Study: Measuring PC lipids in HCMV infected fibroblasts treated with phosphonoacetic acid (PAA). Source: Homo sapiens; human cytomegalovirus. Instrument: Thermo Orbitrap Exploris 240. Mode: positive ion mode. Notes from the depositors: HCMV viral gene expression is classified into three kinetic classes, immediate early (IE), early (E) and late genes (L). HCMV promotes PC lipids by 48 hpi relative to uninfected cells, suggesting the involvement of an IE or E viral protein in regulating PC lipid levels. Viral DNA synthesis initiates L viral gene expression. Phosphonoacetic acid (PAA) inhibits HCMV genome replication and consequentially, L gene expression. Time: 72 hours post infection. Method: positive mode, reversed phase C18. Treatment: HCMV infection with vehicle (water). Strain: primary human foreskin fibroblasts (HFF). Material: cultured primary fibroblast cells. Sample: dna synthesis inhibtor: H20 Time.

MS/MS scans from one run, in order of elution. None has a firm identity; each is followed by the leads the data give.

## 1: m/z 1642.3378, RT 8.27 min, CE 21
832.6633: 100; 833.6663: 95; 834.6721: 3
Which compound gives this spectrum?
Composition C96H182N2NaO16+; not identified further. Another ion of the same compound would help confirm this. Some main peaks are unassigned, so the spectrum may be mixed.

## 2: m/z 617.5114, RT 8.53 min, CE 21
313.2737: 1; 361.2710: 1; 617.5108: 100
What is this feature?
Main product ions: 361.2710 C21H38NaO3+, 313.2737 C19H37O3+. Best ion formula, uncertain: C37H70NaO5+.

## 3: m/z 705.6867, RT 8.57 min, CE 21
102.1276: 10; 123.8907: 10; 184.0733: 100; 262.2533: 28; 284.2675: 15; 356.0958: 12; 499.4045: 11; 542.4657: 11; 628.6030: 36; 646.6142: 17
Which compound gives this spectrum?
Losses from the precursor: C3H9N to 646.6142.

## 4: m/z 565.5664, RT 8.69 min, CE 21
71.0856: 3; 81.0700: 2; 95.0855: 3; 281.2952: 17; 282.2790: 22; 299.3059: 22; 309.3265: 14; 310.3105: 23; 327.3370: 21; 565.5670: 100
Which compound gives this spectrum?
Assigned ions: 310.3105 C20H40NO+, 282.2790 C18H36NO+. [M+H]+ of C36H72N2O2; probably N-[2-(hexadecanoylamino)ethyl]octadecanamide, CCCCCCCCCCCCCCCCCC(=O)NCCNC(=O)CCCCCCCCCCCCCCC or a near isomer.
Chance of each structure for C36H72N2O2 [M+H]+: N-[2-(hexadecanoylamino)ethyl]octadecanamide, CCCCCCCCCCCCCCCCCC(=O)NCCNC(=O)CCCCCCCCCCCCCCC, p=71%; other, p=29%

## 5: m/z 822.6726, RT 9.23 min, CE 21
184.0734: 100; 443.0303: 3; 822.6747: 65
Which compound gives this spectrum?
Best ion formula, uncertain: C47H94NNaO6P+. Another ion of the same compound would help confirm this.

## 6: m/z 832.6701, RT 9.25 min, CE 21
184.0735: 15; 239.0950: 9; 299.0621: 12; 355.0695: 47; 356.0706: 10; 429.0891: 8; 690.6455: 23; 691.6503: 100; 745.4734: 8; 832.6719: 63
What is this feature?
Best ion formula, uncertain: C47H93NO8P+. What was isolated is the M+2 isotope of that ion. The spectrum may be mixed.

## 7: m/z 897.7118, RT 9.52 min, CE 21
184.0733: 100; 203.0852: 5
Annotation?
Tentatively the lipid PC 44:3 (C52H98NO8P, [M+H]+). What was isolated is the M+1 isotope of that ion.

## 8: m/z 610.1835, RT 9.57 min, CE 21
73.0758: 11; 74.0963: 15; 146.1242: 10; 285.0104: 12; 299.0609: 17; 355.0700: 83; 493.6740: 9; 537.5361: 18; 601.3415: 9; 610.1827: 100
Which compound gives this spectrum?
No annotation.

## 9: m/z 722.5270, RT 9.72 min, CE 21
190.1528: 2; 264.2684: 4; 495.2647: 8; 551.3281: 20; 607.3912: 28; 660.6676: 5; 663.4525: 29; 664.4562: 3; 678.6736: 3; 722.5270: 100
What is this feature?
Losses from the precursor: C3H9N to 663.4525.

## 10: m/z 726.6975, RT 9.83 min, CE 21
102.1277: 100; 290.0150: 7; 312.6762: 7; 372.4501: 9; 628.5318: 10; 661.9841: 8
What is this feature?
Candidate ion formulas, none certain: C45H92NO5+ 0.31.

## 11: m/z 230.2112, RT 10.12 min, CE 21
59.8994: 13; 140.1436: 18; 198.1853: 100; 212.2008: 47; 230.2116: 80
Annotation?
Assigned ions: 212.2008 C13H26NO+, 198.1853 C12H24NO+. C13H28NO2+; most likely C13H27NO2 as [M+H]+. No structure assigned.

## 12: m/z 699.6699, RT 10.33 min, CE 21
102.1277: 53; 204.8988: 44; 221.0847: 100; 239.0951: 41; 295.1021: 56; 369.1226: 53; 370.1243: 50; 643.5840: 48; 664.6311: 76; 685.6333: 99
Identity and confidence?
Best ion formula, uncertain: C43H88NO5+. What was isolated is the M+1 isotope of that ion.

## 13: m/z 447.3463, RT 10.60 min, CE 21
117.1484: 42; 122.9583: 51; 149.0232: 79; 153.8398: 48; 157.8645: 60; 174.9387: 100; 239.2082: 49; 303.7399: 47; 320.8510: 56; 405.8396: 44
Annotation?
Best ion formula, uncertain: C28H47O4+. Another ion of the same compound would help confirm this. Some main peaks are unassigned, so the spectrum may be mixed.

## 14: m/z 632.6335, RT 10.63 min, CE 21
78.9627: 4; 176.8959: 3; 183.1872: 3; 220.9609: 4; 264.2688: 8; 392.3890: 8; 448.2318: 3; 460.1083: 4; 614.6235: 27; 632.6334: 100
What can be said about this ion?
Composition C42H82NO2+; not identified further. This scan alone may not settle the call.

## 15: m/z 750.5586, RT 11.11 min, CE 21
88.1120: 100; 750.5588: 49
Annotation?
Candidate ion formulas, none certain: C47H77NO4P+ 0.32.

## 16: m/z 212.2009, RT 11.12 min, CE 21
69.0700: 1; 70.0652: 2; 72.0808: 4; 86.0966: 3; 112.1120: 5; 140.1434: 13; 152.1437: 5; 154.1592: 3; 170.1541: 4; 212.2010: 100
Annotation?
Losses from the precursor: C3H6 to 170.1541.

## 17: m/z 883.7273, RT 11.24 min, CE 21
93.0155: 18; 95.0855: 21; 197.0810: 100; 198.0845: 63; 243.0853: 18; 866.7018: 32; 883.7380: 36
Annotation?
Losses from the precursor: NH3 to 866.7018.

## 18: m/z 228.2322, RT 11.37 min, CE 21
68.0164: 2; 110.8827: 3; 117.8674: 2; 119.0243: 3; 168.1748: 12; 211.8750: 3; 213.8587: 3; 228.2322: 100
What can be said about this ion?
Best ion formula, uncertain: C14H30NO+.

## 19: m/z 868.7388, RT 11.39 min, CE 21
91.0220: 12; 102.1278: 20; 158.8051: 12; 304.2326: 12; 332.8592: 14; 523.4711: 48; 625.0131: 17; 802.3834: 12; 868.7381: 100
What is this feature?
Best ion formula, uncertain: C55H98NO6+.

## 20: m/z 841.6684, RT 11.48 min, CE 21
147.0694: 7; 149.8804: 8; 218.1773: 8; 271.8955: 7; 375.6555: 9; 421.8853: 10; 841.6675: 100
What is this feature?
Composition C51H94KO6+; not identified further. Another ion of the same compound would help confirm this.

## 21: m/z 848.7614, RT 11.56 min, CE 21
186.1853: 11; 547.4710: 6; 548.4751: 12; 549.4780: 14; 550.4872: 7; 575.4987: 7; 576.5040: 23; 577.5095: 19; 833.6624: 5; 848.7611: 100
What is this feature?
Composition C53H100NO6+; not identified further. What was isolated is the M+2 isotope of that ion.

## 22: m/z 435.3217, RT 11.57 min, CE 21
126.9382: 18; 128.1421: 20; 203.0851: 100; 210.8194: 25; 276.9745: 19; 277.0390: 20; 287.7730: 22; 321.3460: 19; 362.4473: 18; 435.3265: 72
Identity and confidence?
Candidate ion formulas, none certain: C25H43N2O4+ 0.15.

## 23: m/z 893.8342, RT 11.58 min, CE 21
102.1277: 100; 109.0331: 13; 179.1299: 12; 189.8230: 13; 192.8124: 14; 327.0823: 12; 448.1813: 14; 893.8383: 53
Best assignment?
Best ion formula, uncertain: C56H110NO6+. What was isolated is the M+1 isotope of that ion.

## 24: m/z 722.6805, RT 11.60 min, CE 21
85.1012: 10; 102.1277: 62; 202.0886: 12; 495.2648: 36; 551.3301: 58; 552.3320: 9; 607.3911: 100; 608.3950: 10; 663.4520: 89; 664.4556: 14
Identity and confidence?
No confident match or formula. The spectrum may be mixed.

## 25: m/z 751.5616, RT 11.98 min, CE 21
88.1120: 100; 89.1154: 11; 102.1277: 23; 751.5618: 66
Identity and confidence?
Candidate ion formulas, none certain: C46H75N2O6+ 0.17.

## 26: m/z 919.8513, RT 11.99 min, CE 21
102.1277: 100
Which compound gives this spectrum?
Best ion formula, uncertain: C58H112NO6+. What was isolated is the M+1 isotope of that ion.

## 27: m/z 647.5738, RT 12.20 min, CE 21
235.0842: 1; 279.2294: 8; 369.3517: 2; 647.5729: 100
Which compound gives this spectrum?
Assigned ions: 369.3517 C27H45+, 279.2294 C16H32NaO2+. Tentatively Cholesteryl palmitate, CCCCCCCCCCCCCCCC(=O)OC1CCC2(C)C(=CCC3C2CCC2(C)C(C(C)CCCC(C)C)CCC32)C1 or a related isomer (C43H76O2, [M+Na]+).
Chance of each structure for C43H76O2 [M+Na]+: Cholesteryl palmitate, CCCCCCCCCCCCCCCC(=O)OC1CCC2(C)C(=CCC3C2CCC2(C)C(C(C)CCCC(C)C)CCC32)C1, p=38%; CCCCCCC=CCCCCCCCC(=O)OC1CCC2(C)C(CCC3C2CCC2(C)C(C(C)CCCC(C)C)CCC32)C1, p=5%; other, p=57%

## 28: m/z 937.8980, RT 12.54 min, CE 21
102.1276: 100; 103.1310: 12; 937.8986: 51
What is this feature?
Best ion formula, uncertain: C59H118NO6+. What was isolated is the M+1 isotope of that ion.

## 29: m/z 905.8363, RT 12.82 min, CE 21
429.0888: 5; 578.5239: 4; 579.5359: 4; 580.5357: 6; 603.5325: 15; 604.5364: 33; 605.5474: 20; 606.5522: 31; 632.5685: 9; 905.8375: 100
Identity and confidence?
Composition C57H110NO6+; not identified further. What was isolated is the M+1 isotope of that ion.

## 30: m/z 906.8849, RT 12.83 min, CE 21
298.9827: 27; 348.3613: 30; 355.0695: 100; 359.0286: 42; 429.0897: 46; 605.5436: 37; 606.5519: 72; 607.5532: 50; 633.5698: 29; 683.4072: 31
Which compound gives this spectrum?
Best ion formula, uncertain: C58H116NO5+.

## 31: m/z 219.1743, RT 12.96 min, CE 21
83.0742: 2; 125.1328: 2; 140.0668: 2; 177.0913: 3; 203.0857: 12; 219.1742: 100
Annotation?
Best ion formula, uncertain: C15H23O+.

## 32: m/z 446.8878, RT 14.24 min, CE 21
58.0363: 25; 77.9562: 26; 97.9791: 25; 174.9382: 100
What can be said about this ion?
Likely inorganic or metal-containing ion.

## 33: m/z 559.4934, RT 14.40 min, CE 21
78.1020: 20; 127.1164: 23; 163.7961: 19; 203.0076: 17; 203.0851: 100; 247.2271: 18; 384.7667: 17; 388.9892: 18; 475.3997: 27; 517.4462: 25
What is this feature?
Candidate ion formulas, none certain: C33H67O6+ 0.84. Top candidate: [M+H]+ of C33H66O6. Assuming C33H67O6+: assigned ions: 517.4462 C30H61O6+, 475.3997 C27H55O6+, 247.2271 C14H31O3+. Losses from the precursor: C3H6 to 517.4462.

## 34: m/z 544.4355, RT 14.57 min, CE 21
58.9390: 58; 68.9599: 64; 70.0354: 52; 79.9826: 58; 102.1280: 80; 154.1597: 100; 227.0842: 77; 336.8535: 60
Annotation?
Best ion formula, uncertain: C34H58NO4+.
